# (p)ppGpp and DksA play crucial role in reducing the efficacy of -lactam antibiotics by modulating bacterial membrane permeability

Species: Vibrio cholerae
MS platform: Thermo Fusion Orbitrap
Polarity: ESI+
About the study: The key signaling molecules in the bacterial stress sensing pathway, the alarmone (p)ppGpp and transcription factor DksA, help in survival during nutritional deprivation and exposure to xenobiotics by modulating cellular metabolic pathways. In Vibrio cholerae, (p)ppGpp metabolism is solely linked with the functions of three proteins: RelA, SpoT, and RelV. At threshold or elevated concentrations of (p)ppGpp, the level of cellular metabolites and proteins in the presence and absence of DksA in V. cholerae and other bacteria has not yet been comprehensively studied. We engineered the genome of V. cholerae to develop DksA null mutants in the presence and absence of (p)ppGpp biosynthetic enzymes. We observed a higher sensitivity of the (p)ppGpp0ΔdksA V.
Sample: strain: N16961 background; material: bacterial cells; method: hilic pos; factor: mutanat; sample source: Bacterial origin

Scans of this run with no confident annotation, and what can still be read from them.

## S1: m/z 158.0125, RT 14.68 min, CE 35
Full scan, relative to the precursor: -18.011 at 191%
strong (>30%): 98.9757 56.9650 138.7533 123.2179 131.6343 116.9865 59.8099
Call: Probably not a sample metabolite as such: calcium adduct ion, CaC4H8NO3+. Estimated probability 0.87.

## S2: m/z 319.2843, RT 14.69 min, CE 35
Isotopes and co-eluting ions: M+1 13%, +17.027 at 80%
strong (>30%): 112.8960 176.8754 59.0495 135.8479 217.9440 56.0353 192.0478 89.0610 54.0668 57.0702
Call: Best ion formula, uncertain: C18H39O4+. Another ion of the same compound would help confirm this. Some main peaks are unassigned, so the spectrum may be mixed.

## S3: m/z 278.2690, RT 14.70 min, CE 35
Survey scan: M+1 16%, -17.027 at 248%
strong (>30%): 59.0495 [C3H7O+] 103.0759 [C5H11O2+] 71.0860 [C5H11+] 57.0702 [C4H9+]
medium (5-30%): 85.1016 [C6H13+] 121.0865 [C5H13O3+] 149.0239
weak (<5%): 219.0578
Call: Tentatively 1-[2-(2-methoxyethoxy)ethoxy]decane, CCCCCCCCCCOCCOCCOC or a related isomer (C15H32O3, [M+NH4]+). Class: Organooxygen compounds. Estimated probability 0.52.
Candidates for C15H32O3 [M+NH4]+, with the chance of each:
1-[2-(2-methoxyethoxy)ethoxy]decane, CCCCCCCCCCOCCOCCOC: 52%
2-(1-decoxypropan-2-yloxy)ethanol, CCCCCCCCCCOCC(C)OCCO: 4%
not listed: 44%

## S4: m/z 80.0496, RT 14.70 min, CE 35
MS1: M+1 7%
strong (>30%): 80.0499 [precursor]
medium (5-30%): 53.0388 [C4H5+ (HCN lost)]
weak (<5%): 67.4377 56.7927
Call: Ion formula C5H6N+; adduct and structure open. This scan alone may not settle the call. Estimated probability 0.98.

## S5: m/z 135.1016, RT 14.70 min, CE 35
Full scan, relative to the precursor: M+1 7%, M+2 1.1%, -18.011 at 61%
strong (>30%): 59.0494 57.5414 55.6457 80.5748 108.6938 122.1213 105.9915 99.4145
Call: C6H15O3+; most likely C6H14O3 as [M+H]+. No structure assigned. Some main peaks are unassigned, so the spectrum may be mixed.

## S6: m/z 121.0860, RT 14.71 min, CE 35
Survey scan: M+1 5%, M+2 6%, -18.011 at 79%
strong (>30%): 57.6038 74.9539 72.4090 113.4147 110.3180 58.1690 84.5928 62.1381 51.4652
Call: Ion formula C5H13O3+; adduct and structure open. Another ion of the same compound would help confirm this. Some main peaks are unassigned, so the spectrum may be mixed.

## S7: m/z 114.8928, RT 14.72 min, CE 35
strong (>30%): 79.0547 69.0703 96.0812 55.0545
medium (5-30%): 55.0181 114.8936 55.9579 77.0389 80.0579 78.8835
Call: Not annotated. The spectrum may be mixed.

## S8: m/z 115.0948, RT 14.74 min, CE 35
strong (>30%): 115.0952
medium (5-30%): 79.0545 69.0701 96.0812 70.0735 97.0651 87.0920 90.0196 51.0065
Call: [M+H]+ of C6H11NO; best candidate, uncertain: Caprolactam, OC1=NCCCCC1. The selected precursor is its M+1 isotope peak. Estimated probability 0.68. The spectrum may be mixed.

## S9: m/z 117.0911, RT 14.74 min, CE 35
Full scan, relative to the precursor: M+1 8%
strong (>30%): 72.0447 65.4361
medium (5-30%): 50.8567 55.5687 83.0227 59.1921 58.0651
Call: C6H13O2+; most likely C6H12O2 as [M+H]+. No structure assigned. Some main peaks are unassigned, so the spectrum may be mixed.

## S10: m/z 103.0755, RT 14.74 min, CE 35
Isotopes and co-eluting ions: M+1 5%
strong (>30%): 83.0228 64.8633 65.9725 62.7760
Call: Ion formula C5H11O2+; adduct and structure open. This scan alone may not settle the call. Some main peaks are unassigned, so the spectrum may be mixed.

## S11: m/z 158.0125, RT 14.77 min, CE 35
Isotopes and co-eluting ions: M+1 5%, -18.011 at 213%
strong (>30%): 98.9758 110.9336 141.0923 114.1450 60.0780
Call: Reads as inorganic or metal-containing ion. This scan alone may not settle the call. Estimated probability 0.78.

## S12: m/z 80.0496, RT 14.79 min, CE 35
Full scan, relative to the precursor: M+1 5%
strong (>30%): 80.0499 [precursor]
medium (5-30%): 53.0389 [C4H5+ (HCN lost)]
weak (<5%): 59.5347 52.8542 62.6122 75.8988
Call: Ion formula C5H6N+; adduct and structure open. This scan alone may not settle the call. Estimated probability 0.98.

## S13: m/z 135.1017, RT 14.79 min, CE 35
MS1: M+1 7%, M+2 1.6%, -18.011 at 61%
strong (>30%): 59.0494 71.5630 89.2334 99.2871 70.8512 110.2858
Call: Ion formula C6H15O3+; adduct and structure open. This scan alone may not settle the call. Some main peaks are unassigned, so the spectrum may be mixed.

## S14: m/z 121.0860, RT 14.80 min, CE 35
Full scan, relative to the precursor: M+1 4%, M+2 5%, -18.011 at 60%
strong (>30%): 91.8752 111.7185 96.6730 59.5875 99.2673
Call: Best ion formula, uncertain: C5H13O3+. This scan alone may not settle the call. Some main peaks are unassigned, so the spectrum may be mixed.

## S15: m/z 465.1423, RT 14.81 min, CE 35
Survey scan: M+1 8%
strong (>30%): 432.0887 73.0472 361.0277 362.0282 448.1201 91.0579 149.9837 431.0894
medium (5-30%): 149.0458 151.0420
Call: Reads as metal adduct ion. This scan alone may not settle the call. Estimated probability 0.80.

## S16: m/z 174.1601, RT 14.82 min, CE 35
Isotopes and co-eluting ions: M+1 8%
strong (>30%): 100.0762 [C5H10NO+ (C3H10N2 lost)]
medium (5-30%): 174.1608 [precursor] 58.0655 [C3H8N+] 157.1338 [C8H17N2O+ (NH3 lost)] 72.0447 [C3H6NO+] 156.1499 [C8H18N3+ (H2O lost)]
weak (<5%): 153.0223 87.9997 100.9470
Call: [M+H]+ of C8H19N3O; best candidate, uncertain: N-[3-(3-aminopropylamino)propyl]acetamide, CC(=O)NCCCNCCCN. Class: Carboxylic acids and derivatives. Estimated probability 0.52.
Candidates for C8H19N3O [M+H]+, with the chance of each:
N-[3-(3-aminopropylamino)propyl]acetamide, CC(=O)NCCCNCCCN: 52%
not listed: 48%

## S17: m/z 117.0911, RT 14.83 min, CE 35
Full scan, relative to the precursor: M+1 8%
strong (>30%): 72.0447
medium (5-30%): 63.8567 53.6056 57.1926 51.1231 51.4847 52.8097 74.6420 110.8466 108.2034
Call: C6H13O2+; most likely C6H12O2 as [M+H]+. No structure assigned. Some main peaks are unassigned, so the spectrum may be mixed.

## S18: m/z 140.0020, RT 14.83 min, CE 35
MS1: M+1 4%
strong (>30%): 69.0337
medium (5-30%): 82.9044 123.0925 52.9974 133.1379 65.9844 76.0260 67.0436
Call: Unassigned.

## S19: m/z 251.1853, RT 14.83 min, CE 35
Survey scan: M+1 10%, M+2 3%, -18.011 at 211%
strong (>30%): 59.0495 [C3H7O+]
medium (5-30%): 57.0337 [C3H5O+] 176.8758 94.9300 182.8446 117.0914 [C6H13O2+] 97.0168 174.1302
Call: [M+H]+ of C12H26O5; best candidate, uncertain: Tetrapropylene glycol, CC(O)COC(C)COC(C)COC(C)CO. Class: Organooxygen compounds. Estimated probability 0.53.
Candidates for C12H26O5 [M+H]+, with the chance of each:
Tetrapropylene glycol, CC(O)COC(C)COC(C)COC(C)CO: 53%
CC(O)COC(C)COCC(C)OCC(C)O: 6%
1-[2-[2-(2-hydroxypropoxy)propoxy]propoxy]propan-2-ol, CC(O)COCC(C)OCC(C)OCC(C)O: 5%
CC(O)COCC(C)OC(C)COCC(C)O: 5%
3-[3-[3-(3-hydroxypropoxy)propoxy]propoxy]propan-1-ol, OCCCOCCCOCCCOCCCO: 5%
not listed: 26%

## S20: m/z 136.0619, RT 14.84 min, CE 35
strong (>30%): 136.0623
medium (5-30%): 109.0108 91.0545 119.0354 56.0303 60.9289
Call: Ion formula C5H6N5+; adduct and structure open. The spectrum may be mixed.

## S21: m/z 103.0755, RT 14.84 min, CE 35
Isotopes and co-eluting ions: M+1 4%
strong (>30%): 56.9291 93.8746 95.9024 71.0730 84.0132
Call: Ion formula C5H11O2+; adduct and structure open. May be an in-source fragment. Some main peaks are unassigned, so the spectrum may be mixed.

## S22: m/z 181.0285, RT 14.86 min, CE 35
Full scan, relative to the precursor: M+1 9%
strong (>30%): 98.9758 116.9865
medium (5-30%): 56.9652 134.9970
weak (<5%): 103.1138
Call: Reads as inorganic or metal-containing ion. Estimated probability 0.80.

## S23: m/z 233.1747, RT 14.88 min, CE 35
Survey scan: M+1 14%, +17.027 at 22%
strong (>30%): 57.0339 [C3H5O+] 59.0494 [C3H7O+]
medium (5-30%): 84.7075 64.3039 178.4412 219.3283
Call: Ion formula C12H25O4+; adduct and structure open. Estimated probability 0.99.

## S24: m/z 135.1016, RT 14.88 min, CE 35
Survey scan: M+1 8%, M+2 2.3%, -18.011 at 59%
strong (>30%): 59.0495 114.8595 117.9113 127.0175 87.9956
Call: C6H15O3+; most likely C6H14O3 as [M+H]+. No structure assigned. Some main peaks are unassigned, so the spectrum may be mixed.

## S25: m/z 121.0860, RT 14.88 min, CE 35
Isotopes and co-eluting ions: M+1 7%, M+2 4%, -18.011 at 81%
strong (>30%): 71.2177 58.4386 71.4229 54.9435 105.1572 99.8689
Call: Ion formula C5H13O3+; adduct and structure open. This scan alone may not settle the call. Some main peaks are unassigned, so the spectrum may be mixed.

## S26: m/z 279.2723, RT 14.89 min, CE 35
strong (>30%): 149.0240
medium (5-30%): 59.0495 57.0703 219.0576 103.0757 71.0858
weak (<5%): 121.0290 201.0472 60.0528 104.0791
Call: Ion formula C15H36NO3+; adduct and structure open. The selected precursor is its M+1 isotope peak. The spectrum may be mixed.

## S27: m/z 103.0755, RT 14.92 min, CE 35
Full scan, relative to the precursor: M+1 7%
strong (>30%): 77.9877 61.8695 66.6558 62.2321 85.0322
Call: Best ion formula, uncertain: C5H11O2+. This scan alone may not settle the call. Some main peaks are unassigned, so the spectrum may be mixed.

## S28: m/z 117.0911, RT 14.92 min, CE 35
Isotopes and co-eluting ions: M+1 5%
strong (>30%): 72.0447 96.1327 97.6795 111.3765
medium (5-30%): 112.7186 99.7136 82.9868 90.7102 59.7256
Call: C6H13O2+; most likely C6H12O2 as [M+H]+. No structure assigned. Some main peaks are unassigned, so the spectrum may be mixed.

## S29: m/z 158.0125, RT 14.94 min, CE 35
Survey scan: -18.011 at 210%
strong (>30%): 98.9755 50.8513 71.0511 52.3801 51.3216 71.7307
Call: Reads as inorganic or metal-containing ion. This scan alone may not settle the call. Estimated probability 0.78.

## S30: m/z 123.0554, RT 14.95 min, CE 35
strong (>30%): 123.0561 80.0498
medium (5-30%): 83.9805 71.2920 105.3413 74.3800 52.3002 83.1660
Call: Ion formula C6H7N2O+; adduct and structure open. This scan alone may not settle the call.

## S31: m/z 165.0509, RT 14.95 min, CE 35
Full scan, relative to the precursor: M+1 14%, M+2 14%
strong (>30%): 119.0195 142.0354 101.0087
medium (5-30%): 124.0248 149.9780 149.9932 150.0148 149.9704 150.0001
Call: Probably not a sample metabolite as such: magnesium adduct ion, MgC6H9N2O2+. Estimated probability 0.65.

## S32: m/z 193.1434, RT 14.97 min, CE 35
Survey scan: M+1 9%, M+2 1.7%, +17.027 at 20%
strong (>30%): 59.0495 [C3H7O+]
medium (5-30%): 86.7776
weak (<5%): 51.7717 133.4438 56.1671 65.8438 53.4849
Call: C9H21O4+; most likely C9H20O4 as [M+H]+. No structure assigned. Class: Organooxygen compounds. This scan alone may not settle the call. Estimated probability 0.91.
Candidates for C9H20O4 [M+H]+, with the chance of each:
2-[2-(2-hydroxypropoxy)propoxy]propan-1-ol, CC(O)COC(C)COC(C)CO: 17%
1-[2-(2-hydroxypropoxy)propoxy]propan-2-ol, CC(O)COCC(C)OCC(C)O: 9%
3-[3-(3-hydroxypropoxy)propoxy]propan-1-ol, OCCCOCCCOCCCO: 6%
not listed: 68%

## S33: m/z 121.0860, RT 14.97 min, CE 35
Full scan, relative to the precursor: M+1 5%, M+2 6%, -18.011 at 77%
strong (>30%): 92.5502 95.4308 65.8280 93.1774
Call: Best ion formula, uncertain: C5H13O3+. This scan alone may not settle the call. Some main peaks are unassigned, so the spectrum may be mixed.

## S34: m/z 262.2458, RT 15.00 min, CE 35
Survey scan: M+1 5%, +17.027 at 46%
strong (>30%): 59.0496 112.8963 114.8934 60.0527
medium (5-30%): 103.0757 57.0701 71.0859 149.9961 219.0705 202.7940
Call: Ion formula C15H33O3+; adduct and structure open. The selected precursor is its M+1 isotope peak.
